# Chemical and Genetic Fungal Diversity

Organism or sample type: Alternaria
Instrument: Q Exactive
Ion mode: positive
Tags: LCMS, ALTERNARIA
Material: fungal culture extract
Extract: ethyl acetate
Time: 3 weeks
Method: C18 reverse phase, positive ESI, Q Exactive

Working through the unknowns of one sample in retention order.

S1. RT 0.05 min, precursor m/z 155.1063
55.0544	15	C4H7+
57.0337	10	C3H5O+ loss of C6H10O
67.0542	100	C5H7+ loss of C4H8O2
69.0698	9	C5H9+ loss of C4H6O2
71.0126	16	C3H3O2+ loss of C6H12
71.0490	11	C4H7O+ loss of C5H8O
81.0333	51	C5H5O+ loss of C4H10O
81.0697	24	C6H9+ loss of C3H6O2
83.0853	12	C6H11+ loss of C3H4O2
85.0282	8	C4H5O2+ loss of C5H10
93.0696	7	C7H9+ loss of C2H6O2
95.0489	7	C6H7O+ loss of C3H8O
95.0853	22	C7H11+ loss of C2H4O2
109.0282	53
109.0645	8	C7H9O+ loss of C2H6O
109.1009	49	C8H13+ loss of CH2O2
111.0802	10	C7H11O+ loss of C2H4O
127.0387	19
128.1067	21
137.0231	19
137.0958	8	C9H13O+ loss of H2O
155.1062	10	C9H15O2+ precursor
Identity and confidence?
C9H15O2+; most likely C9H14O2 as [M+H]+. No structure assigned.

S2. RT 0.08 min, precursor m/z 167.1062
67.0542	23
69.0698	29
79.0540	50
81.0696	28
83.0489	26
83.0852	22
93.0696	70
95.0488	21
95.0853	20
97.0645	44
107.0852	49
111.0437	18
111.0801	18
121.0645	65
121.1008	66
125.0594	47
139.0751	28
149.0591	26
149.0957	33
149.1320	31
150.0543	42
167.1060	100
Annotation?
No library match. Formula: undetermined. Precursor loses C3H6 to 125.0594, CH2O2 to 121.1008, C2H6O to 121.0645, C2H4O2 to 107.0852. Low-mass fragments fit 149.0957 C10H13O+, 139.0751 C8H11O2+, 125.0594 C7H9O2+, 121.1008 C9H13+, 121.0645 C8H9O+, 111.0801 C7H11O+, 111.0437 C6H7O2+, 107.0852 C8H11+, 97.0645 C6H9O+, 95.0853 C7H11+, 95.0488 C6H7O+, 93.0696 C7H9+, 83.0852 C6H11+, 83.0489 C5H7O+, 81.0696 C6H9+, 79.0540 C6H7+, 69.0698 C5H9+, 67.0542 C5H7+.

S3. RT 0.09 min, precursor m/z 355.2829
55.0544	21	C4H7+
57.0700	28	C4H9+
67.0542	46	C5H7+
69.0698	36	C5H9+
81.0696	94	C6H9+
83.0853	29	C6H11+
93.0696	25	C7H9+
95.0853	100	C7H11+
97.1010	28	C7H13+
107.0851	30	C8H11+
109.1008	66	C8H13+
121.1008	46	C9H13+
123.1165	41	C9H15+
133.1013	23	C10H13+
135.1163	34	C10H15+
147.1163	21	C11H15+
149.1322	27	C11H17+
161.1321	24	C12H17+
163.1479	26	C12H19+
245.2255	62	C18H29+
263.2360	70	C18H31O+ loss of C3H8O3
337.2727	34	C21H37O3+ loss of H2O
Which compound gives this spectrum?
C21H39O4+; most likely C21H38O4 as [M+H]+. No structure assigned.

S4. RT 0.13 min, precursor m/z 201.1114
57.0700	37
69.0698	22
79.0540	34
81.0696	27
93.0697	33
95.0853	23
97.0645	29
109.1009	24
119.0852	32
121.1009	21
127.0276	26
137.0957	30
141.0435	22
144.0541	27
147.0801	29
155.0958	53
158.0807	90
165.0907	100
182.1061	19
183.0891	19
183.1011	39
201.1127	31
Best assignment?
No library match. Formula: undetermined. Precursor loses H2O to 183.1011, 2 H2O to 165.0907, 3 H2O to 147.0801, CH2O2 + H2O to 137.0957. Low-mass fragments fit 158.0807 C7H12NO3+, 137.0957 C9H13O+, 121.1009 C9H13+, 109.1009 C8H13+, 97.0645 C6H9O+, 95.0853 C7H11+, 93.0697 C7H9+, 81.0696 C6H9+, 79.0540 C6H7+, 69.0698 C5H9+, 57.0700 C4H9+.

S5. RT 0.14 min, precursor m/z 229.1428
55.0544	10	C4H7+
57.0336	16	C3H5O+
57.0700	28	C4H9+
67.0542	57	C5H7+
69.0698	16	C5H9+
71.0854	12	C5H11+
81.0697	17	C6H9+
83.0853	15	C6H11+
89.0594	11	C4H9O2+
95.0854	19	C7H11+
109.1009	100	C8H13+
119.0852	11	C9H11+
155.1061	9	C9H15O2+ loss of C3H6O2
159.0802	9	C11H11O+ loss of CH10O3
167.0570	9
168.0649	34
170.0802	11
173.1167	33	C9H17O3+ loss of C3H4O
196.0970	9
201.0902	20
211.0763	8
229.1427	47	C12H21O4+ precursor
Annotation?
C12H21O4+; most likely C12H20O4 as [M+H]+. No structure assigned.

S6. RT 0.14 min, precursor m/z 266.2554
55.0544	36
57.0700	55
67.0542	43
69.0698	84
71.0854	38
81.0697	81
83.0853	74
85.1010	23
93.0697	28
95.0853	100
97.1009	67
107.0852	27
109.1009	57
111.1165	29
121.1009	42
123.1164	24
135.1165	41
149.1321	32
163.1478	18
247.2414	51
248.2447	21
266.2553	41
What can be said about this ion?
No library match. Formula: undetermined. Low-mass fragments fit 85.1010 C6H13+, 71.0854 C5H11+, 57.0700 C4H9+, 55.0544 C4H7+.

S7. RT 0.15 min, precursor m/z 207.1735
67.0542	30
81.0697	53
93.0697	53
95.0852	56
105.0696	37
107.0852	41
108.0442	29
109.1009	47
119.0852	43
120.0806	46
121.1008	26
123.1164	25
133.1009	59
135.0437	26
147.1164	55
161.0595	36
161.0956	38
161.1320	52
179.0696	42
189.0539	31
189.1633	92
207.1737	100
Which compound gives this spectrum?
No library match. Candidate ion formulas, none certain: C14H23O+ (score 0.91, explains 69%). Assuming C14H23O+: fragment formulas: 189.1633 C14H21+, 161.1320 C12H17+, 147.1164 C11H15+, 133.1009 C10H13+, 123.1164 C9H15+, 121.1008 C9H13+, 119.0852 C9H11+, 109.1009 C8H13+, 107.0852 C8H11+, 105.0696 C8H9+, 95.0852 C7H11+, 93.0697 C7H9+, 81.0697 C6H9+, 67.0542 C5H7+. Precursor loses H2O to 189.1633, C2H6O to 161.1320.

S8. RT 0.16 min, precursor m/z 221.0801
55.0544	8	C4H7+
57.0700	9	C4H9+
67.0542	40	C5H7+
69.0698	17	C5H9+
81.0697	61	C6H9+
83.0853	20
95.0853	100
109.1009	49
119.0852	10	C9H11+
123.1165	22
133.1007	9	C10H13+ loss of C2O4
137.1321	10
147.0800	14	C10H11O+ loss of C2H2O3
161.0593	10	C10H9O2+ loss of C2H4O2
161.0956	9
165.0904	9	C10H13O2+ loss of C2O2
175.0749	57	C11H11O2+ loss of CH2O2
175.1105	11
193.0491	17	C10H9O4+ loss of C2H4
193.0855	18	C11H13O3+ loss of CO
203.0698	28	C12H11O3+ loss of H2O
221.0799	72	C12H13O4+ precursor
What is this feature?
Ion formula C12H13O4+; adduct and structure open. May be an in-source fragment.

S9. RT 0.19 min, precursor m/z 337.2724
55.0544	32	C4H7+
57.0336	16	C3H5O+
57.0700	30	C4H9+
67.0541	47	C5H7+
69.0697	48	C5H9+
81.0697	81	C6H9+
83.0853	46	C6H11+
93.0697	23	C7H9+
95.0853	100	C7H11+
97.0646	15	C6H9O+
97.1008	37	C7H13+
107.0852	31	C8H11+
109.1010	75	C8H13+
119.0853	20	C9H11+
121.1010	29	C9H13+
123.1166	28	C9H15+
133.1006	18	C10H13+
135.1166	23	C10H15+
149.1321	16	C11H17+
245.2259	16	C18H29+ loss of C3H8O3
263.2367	24	C18H31O+ loss of C3H6O2
337.2728	64	C21H37O3+ precursor
Annotation?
Tentatively the lipid MG 18:2 (C21H38O4, [M+H-H2O]+).

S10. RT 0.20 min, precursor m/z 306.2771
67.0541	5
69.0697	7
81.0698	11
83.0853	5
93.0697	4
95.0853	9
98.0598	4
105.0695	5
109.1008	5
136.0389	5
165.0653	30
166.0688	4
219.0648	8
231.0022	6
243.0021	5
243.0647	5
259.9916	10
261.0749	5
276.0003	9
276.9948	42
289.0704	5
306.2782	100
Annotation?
Tentative composition C20H36NO+.

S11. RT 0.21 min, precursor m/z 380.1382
67.0543	6	C5H7+
72.9369	8
74.0964	6
81.0696	8	C6H9+
90.9476	7
91.0540	58	C7H7+ benzyl/tropylium
109.1007	6
113.9634	6
132.0804	100	C9H10N+
159.1160	7
189.0058	17
253.8795	15
276.8959	17
277.0880	7
323.1160	39	C22H15N2O+ loss of C2H3NO
334.1579	28
336.1674	16
338.1833	9
356.1951	20
357.1970	17
370.8063	8
380.1384	89	C24H18N3O2+ precursor
Annotation?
[M+H]+ of C24H17N3O2, probably Benzomalvin B, CN1C(=O)c2ccccc2-n2c(nc3ccccc3c2=O)C1=Cc1ccccc1. Likely class: Pyrimidodiazepines.
Ranked candidates for C24H17N3O2 [M+H]+: Benzomalvin B, CN1C(=O)c2ccccc2-n2c(nc3ccccc3c2=O)C1=Cc1ccccc1, p=85%; not listed, p=15%

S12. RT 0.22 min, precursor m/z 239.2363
55.0544	7	C4H7+
57.0700	50	C4H9+
67.0542	14	C5H7+
69.0698	13	C5H9+
71.0854	37	C5H11+
81.0697	21	C6H9+
83.0853	16	C6H11+
85.1009	20	C6H13+
95.0853	34	C7H11+
97.1009	7	C7H13+
109.1008	15	C8H13+
125.0228	7
139.0385	6
142.0496	6
153.0907	15
161.0959	6
175.1118	7
180.1013	6
181.0855	9
198.1120	100
199.1155	8
221.0805	8
Which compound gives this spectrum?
Ion formula C16H31O+; adduct and structure open.

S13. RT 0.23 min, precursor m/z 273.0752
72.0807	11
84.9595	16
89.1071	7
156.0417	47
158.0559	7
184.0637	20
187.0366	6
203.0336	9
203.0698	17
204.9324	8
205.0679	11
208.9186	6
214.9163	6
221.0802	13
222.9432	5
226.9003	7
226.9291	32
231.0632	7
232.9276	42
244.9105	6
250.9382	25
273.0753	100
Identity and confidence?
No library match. Formula: undetermined. Low-mass fragments fit 89.1071 C4H13N2+, 72.0807 C4H10N+.

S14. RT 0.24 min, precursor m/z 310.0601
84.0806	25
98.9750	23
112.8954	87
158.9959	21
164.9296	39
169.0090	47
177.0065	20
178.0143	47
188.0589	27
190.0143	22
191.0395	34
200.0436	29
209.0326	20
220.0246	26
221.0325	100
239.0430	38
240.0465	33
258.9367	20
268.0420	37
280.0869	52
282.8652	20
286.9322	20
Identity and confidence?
Reads as inorganic or metal-containing ion. This scan alone may not settle the call.

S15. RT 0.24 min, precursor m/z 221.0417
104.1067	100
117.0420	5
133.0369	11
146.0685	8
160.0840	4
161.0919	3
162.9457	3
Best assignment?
Ion formula C6H14KO6+; adduct and structure open. This ion alone may not settle the call. Some main peaks are unassigned, so the spectrum may be mixed.
